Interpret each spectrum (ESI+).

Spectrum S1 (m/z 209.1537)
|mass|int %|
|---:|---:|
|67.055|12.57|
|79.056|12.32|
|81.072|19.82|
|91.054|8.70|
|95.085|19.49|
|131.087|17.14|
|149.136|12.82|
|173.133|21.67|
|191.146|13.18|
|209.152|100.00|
Precursor loses H2O to 191.146, 2 H2O to 173.133. By mass alone: 67.055 C5H7+. tR 188 s.

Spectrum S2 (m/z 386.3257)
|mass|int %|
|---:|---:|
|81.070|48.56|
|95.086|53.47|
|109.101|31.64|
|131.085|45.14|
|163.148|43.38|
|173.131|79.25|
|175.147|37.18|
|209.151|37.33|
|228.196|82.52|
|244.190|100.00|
Tentative composition C22H44NO4+. Another ion of the same compound would help confirm this. tR 189 s.
Assigned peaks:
81.070 = C6H9+
95.086 = C7H11+
109.101 = C8H13+
131.085 = C10H11+
163.148 = C12H19+
175.147 = C13H19+
228.196 = C13H26NO2+ (loss of C9H18O2)
244.190 = C13H26NO3+ (loss of C9H18O)

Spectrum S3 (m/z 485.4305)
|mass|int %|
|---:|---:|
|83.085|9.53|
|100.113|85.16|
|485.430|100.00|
Tentative composition C28H57N2O4+. tR 189 s.
Assigned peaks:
83.085 = C6H11+
100.113 = C6H14N+
485.430 = C28H57N2O4+ (precursor)

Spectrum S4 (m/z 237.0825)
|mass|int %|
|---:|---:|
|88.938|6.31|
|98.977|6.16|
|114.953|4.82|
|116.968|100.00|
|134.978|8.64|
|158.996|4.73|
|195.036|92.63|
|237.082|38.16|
Probably not a sample metabolite as such: calcium adduct ion, CaC8H21O3S+. tR 191 s.

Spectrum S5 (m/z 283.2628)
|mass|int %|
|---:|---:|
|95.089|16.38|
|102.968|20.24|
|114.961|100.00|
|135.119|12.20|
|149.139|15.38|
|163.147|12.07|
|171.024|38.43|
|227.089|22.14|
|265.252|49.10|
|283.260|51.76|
No annotation. tR 191 s.

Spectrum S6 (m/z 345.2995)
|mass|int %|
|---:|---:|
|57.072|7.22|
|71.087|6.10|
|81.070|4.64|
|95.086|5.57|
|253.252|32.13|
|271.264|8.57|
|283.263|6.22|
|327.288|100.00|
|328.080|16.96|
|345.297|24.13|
Tentatively the lipid MG 17:0 (C20H40O4, [M+H]+). tR 194 s.
Assigned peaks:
81.070 = C6H9+
95.086 = C7H11+
253.252 = C17H33O+ (loss of C3H8O3)
271.264 = C17H35O2+ (loss of C3H6O2)
283.263 = C18H35O2+ (loss of C2H6O2)
327.288 = C20H39O3+ (loss of H2O)
345.297 = C20H41O4+ (precursor)

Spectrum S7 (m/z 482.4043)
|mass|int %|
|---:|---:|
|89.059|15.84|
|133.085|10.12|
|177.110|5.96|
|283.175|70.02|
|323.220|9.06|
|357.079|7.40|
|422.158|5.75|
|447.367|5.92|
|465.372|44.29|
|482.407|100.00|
C25H56NO7+; most likely C25H52O7 as [M+NH4]+. No structure assigned. A better scan would help confirm this. tR 196 s.
Ranked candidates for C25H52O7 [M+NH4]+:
CCCCCCCCCCCCCOCCOCCOCCOCCOCCOCCO, p=0.21
CCCCCCCCCCCC(C)OCCOCCOCCOCCOCCOCCO (in silico), p=0.07
none of these, p=0.72
Assigned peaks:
283.175 = C12H27O7+ (loss of C13H29N)
447.367 = C25H51O6+ (loss of H2O + NH3)
482.407 = C25H56NO7+ (precursor)

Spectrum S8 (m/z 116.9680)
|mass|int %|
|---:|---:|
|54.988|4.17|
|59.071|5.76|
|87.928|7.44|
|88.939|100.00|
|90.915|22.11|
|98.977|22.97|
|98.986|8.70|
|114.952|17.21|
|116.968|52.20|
Reads as inorganic or metal-containing ion. tR 198 s.

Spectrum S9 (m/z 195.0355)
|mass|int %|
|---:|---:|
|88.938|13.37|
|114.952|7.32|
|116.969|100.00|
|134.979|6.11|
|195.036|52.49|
Reads as inorganic or metal-containing ion. tR 198 s.

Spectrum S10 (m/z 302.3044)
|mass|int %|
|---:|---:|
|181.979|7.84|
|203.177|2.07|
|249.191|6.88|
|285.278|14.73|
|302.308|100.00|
Composition C18H40NO2+; not identified further. tR 198 s.

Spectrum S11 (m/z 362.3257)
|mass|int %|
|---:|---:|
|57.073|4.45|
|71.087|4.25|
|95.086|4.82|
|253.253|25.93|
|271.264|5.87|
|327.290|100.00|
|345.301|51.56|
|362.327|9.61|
Probably MG 17:0, C20H40O4, as [M+NH4]+. tR 199 s.
Assigned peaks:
71.087 = C5H11+
95.086 = C7H11+
253.253 = C17H33O+ (loss of C3H11NO3)
271.264 = C17H35O2+ (loss of C3H9NO2)
327.290 = C20H39O3+ (loss of H2O + NH3)
345.301 = C20H41O4+ (loss of NH3)
362.327 = C20H44NO4+ (precursor)

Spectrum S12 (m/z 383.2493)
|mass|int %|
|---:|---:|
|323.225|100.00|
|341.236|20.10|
Tentative formulas, best first: C20H35N2O5+ 0.09. tR 199 s.

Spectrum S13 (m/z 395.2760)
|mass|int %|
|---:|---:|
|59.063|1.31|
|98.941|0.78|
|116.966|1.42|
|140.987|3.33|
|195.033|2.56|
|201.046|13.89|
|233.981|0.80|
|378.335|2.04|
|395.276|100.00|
Composition C21H40NaO5+; not identified further. Another ion of the same compound would help confirm this. tR 199 s.

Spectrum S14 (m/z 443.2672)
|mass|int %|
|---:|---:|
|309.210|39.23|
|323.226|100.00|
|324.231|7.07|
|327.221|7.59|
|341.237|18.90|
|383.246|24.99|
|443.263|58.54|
Tentative formulas, best first: C20H45O6P2+ 0.10. tR 199 s.

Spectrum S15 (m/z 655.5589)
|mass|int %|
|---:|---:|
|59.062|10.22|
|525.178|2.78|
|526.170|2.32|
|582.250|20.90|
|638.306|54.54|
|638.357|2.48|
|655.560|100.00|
Tentative composition C38H75N2O6+. Another ion of the same compound would help confirm this. tR 200 s.

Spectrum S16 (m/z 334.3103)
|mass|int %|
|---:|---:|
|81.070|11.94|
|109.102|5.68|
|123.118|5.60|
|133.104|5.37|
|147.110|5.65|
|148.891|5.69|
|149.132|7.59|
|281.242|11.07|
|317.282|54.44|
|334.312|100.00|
Tentative composition C22H40NO+. tR 201 s.

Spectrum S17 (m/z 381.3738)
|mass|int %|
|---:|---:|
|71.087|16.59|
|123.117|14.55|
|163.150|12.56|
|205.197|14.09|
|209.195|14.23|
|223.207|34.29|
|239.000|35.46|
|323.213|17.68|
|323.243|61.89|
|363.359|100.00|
By mass alone: 163.150 C12H19+, 71.087 C5H11+. tR 201 s.

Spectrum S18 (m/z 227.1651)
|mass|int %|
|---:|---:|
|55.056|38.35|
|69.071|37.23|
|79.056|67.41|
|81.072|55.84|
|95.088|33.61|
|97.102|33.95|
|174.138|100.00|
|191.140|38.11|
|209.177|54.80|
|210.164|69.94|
Tentative composition C13H23O3+. A better scan would help confirm this. tR 203 s.

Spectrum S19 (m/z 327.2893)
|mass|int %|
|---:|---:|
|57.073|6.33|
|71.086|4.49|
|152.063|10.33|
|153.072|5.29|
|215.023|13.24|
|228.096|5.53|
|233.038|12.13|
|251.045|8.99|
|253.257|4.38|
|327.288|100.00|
By mass alone: 71.086 C5H11+. tR 204 s.

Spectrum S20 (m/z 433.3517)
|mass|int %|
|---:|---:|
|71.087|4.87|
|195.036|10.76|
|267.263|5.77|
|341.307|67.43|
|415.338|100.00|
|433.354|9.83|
Composition C24H49O6+; not identified further. Another ion of the same compound would help confirm this. tR 204 s.

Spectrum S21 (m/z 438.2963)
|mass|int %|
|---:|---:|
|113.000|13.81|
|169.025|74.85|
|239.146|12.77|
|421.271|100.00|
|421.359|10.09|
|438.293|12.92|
Tentative composition C21H45NO6P+. This spectrum alone may not be enough to confirm it. tR 204 s.
Assigned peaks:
113.000 = CH6O4P+
421.271 = C21H42O6P+ (loss of NH3)

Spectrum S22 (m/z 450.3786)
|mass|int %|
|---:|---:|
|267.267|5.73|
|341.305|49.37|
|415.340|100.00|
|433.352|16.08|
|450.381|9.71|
[M+NH4]+ of C24H48O6; a weak lead is 3-(2,3-Dihydroxypropoxy)-2-hydroxypropyl stearate, CCCCCCCCCCCCCCCCCC(=O)OCC(O)COCC(O)CO or something close to it. Class: Glycerolipids. tR 205 s.
Ranked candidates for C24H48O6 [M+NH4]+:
3-(2,3-Dihydroxypropoxy)-2-hydroxypropyl stearate, CCCCCCCCCCCCCCCCCC(=O)OCC(O)COCC(O)CO, p=0.65
CC(C)CCCCCCCCCCCCCCC(=O)OCC(O)COCC(O)CO, p=0.09
CCCCCCCCCCCCCCCCCC(=O)OC(CO)COCC(O)CO, p=0.04
[2-(2,3-dihydroxypropoxy)-3-hydroxypropyl] octadecanoate, CCCCCCCCCCCCCCCCCC(=O)OCC(CO)OCC(O)CO, p=0.04
none of these, p=0.18
Assigned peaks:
341.305 = C21H41O3+ (loss of C3H11NO3)
415.340 = C24H47O5+ (loss of H2O + NH3)
433.352 = C24H49O6+ (loss of NH3)
450.381 = C24H52NO6+ (precursor)

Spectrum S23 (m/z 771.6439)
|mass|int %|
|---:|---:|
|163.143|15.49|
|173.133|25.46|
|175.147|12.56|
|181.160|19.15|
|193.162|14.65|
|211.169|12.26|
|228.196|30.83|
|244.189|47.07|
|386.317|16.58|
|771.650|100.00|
By mass alone: 173.133 C13H17+, 163.143 C7H19N2O2+. tR 205 s.

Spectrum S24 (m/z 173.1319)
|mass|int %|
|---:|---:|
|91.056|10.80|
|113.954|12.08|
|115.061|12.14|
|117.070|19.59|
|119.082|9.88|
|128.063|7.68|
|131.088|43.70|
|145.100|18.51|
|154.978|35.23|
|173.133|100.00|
Composition C13H17+; not identified further. A better scan would help confirm this. tR 206 s.

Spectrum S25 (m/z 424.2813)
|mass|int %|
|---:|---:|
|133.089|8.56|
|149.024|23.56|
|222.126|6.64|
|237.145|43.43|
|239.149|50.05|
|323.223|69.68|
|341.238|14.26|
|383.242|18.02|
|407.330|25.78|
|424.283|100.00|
Tentative formulas, best first: C22H38N3O5+ 0.11. tR 207 s.

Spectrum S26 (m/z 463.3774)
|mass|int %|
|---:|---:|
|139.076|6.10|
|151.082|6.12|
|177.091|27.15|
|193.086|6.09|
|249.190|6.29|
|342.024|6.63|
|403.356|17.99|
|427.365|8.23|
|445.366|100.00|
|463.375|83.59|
Tentative formulas, best first: C29H51O4+ 0.94. If right, neutral C29H50O4, [M+H]+. Under C29H51O4+: peaks explained: 445.366 C29H49O3+, 403.356 C27H47O2+, 193.086 C11H13O3+, 177.091 C11H13O2+, 139.076 C8H11O2+. tR 211 s.

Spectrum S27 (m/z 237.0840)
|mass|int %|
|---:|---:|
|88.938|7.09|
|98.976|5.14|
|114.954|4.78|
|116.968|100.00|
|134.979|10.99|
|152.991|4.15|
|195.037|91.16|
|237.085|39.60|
Probably not a sample metabolite as such: calcium adduct ion, CaC8H21O3S+. tR 213 s.

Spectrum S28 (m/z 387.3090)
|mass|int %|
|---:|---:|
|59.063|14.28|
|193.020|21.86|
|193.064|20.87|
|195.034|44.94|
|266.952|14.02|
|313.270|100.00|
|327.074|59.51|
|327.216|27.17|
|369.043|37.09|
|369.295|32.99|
Tentative composition C22H43O5+. A better scan would help confirm this. Much of the strong signal is not assigned to this ion. tR 214 s.

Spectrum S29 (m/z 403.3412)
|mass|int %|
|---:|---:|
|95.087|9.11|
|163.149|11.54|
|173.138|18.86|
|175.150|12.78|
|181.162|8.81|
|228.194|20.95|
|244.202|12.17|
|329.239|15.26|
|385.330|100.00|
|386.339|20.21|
Tentative formulas, best first: C23H47O5+ 0.82. If right, neutral C23H46O5, [M+H]+. Under C23H47O5+: peaks explained: 385.330 C23H45O4+, 175.150 C13H19+, 163.149 C12H19+, 95.087 C7H11+. tR 214 s.

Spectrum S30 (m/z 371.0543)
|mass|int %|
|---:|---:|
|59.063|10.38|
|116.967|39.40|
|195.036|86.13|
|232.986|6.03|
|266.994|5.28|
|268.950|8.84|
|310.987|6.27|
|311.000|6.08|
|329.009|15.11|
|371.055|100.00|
Reads as metal adduct ion. tR 217 s.

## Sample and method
Sample origin: Homo sapiens
Clinical group: bipolar disorder (type I)
Material: fasted plasma
Method: positive mode QTOF
Title: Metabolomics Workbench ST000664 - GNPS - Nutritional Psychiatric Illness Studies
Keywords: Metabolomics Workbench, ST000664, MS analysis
